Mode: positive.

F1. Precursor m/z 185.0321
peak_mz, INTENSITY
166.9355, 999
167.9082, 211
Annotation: Likely inorganic or metal-containing ion. Estimated probability 0.80. The spectrum may be mixed. Observed at 11.7 min. Collision energy 35.

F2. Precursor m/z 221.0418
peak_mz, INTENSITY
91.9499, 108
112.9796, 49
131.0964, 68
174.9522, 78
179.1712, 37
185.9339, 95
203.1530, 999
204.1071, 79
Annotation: Composition C6H14KO6+; not identified further. Another ion of the same compound would help confirm this. Much of the strong signal is not assigned to this ion. The spectrum may be mixed. Observed at 12.2 min. Collision energy 35.

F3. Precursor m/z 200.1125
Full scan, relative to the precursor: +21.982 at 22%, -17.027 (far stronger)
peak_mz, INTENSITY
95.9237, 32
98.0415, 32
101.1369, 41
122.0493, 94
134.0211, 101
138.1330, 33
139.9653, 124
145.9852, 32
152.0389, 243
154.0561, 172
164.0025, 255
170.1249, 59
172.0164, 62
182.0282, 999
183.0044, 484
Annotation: Ion formula probably C6H18NO6+. Another ion of the same compound would help confirm this. Much of the strong signal is not assigned to this ion. Observed at 12.3 min. Collision energy 35.

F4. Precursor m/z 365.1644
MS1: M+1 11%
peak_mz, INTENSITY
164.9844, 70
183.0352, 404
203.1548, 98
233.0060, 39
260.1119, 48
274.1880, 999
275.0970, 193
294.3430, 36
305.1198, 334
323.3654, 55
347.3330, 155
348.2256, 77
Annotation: Ion formula probably C12H29O12+. Another ion of the same compound would help confirm this. Much of the strong signal is not assigned to this ion. Observed at 12.2 min. Collision energy 35.

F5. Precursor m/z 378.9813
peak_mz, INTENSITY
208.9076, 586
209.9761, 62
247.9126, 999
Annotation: Likely inorganic or metal-containing ion. Estimated probability 0.65. Observed at 11.6 min. Collision energy 35.

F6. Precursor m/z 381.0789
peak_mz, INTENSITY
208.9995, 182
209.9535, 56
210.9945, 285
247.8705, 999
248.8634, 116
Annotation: Likely inorganic or metal-containing ion. Estimated probability 0.65. The spectrum may be mixed. Observed at 11.6 min. Collision energy 35.

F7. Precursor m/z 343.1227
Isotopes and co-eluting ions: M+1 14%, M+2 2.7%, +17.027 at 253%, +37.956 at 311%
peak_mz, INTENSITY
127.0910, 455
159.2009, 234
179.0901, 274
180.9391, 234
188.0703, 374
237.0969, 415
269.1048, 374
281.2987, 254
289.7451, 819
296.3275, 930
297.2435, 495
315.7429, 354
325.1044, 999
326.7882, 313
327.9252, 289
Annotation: Ion formula probably C12H23O11+. This scan alone may not settle the call. Much of the strong signal is not assigned to this ion. Observed at 12.9 min. Collision energy 35.

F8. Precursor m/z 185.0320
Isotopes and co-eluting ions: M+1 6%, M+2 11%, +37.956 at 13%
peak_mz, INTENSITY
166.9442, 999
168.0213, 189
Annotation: Likely inorganic or metal-containing ion. This scan alone may not settle the call. Estimated probability 0.78. Observed at 11.7 min. Collision energy 35.

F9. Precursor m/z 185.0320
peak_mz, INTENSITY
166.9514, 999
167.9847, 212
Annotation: Likely inorganic or metal-containing ion. This scan alone may not settle the call. Estimated probability 0.78. The spectrum may be mixed. Observed at 11.7 min. Collision energy 35.

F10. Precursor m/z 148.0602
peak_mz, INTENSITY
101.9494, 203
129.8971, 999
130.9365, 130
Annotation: Ion formula probably C5H10NO4+. Much of the strong signal is not assigned to this ion. Observed at 12.0 min. Collision energy 35.

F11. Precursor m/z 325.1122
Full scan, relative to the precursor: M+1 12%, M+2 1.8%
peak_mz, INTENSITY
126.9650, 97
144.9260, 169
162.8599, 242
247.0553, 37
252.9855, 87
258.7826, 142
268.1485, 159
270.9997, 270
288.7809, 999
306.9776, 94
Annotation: Ion formula probably C12H21O10+. Another ion of the same compound would help confirm this. Much of the strong signal is not assigned to this ion. Observed at 12.9 min. Collision energy 35.

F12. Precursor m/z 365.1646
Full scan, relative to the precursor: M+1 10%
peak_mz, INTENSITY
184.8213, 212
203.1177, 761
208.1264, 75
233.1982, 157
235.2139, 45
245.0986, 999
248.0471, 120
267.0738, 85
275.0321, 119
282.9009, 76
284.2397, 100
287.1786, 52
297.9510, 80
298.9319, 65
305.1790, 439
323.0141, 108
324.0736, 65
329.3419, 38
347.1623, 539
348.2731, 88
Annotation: Ion formula probably C12H29O12+. Another ion of the same compound would help confirm this. Much of the strong signal is not assigned to this ion. Observed at 12.6 min. Collision energy 35.

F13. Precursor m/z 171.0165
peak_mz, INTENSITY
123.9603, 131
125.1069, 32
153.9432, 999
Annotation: Likely inorganic or metal-containing ion. Estimated probability 0.65. The spectrum may be mixed. Observed at 11.7 min. Collision energy 35.

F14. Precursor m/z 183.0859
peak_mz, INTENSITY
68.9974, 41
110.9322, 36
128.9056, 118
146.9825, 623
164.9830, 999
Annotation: Composition C6H15O6+; not identified further. This scan alone may not settle the call. Much of the strong signal is not assigned to this ion. The spectrum may be mixed. Observed at 12.2 min. Collision energy 35.

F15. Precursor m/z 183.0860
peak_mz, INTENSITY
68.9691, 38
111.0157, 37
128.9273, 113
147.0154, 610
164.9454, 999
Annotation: Composition C6H15O6+; not identified further. This scan alone may not settle the call. Much of the strong signal is not assigned to this ion. The spectrum may be mixed. Observed at 12.9 min. Collision energy 35.

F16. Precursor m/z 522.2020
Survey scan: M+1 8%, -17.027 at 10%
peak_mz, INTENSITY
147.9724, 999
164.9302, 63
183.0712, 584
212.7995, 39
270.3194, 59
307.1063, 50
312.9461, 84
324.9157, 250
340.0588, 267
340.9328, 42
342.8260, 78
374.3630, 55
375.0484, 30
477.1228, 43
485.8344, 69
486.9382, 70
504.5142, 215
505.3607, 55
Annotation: Candidate ion formulas, none certain: C29H30F2N3O2S+ 0.21. Observed at 12.3 min. Collision energy 35.

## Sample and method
Listed for the study as a whole: Petroselinum crispum, blank sample
MS platform: LTQ-FT (Thermo Fisher Scientific)
Sample: cultivar: Paramount; tissue: shoot; organism: Petroselinum crispum
Project: LC-MS analysis of parsley
